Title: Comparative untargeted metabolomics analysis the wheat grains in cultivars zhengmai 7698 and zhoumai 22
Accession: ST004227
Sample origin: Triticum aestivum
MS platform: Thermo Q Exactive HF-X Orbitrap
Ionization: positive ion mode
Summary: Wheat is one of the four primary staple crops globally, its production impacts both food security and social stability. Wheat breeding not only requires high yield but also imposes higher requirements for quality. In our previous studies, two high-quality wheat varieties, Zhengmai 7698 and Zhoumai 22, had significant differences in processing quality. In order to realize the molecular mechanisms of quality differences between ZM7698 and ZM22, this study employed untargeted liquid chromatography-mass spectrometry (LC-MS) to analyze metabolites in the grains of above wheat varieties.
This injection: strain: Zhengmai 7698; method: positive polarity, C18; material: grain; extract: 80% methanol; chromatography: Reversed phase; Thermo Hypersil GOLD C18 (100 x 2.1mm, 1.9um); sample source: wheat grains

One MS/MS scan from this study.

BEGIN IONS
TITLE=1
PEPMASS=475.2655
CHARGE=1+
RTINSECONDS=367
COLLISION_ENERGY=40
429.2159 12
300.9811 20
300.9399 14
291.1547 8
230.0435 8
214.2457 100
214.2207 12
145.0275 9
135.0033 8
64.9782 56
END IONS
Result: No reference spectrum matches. Formula: undetermined. The spectrum may be mixed.
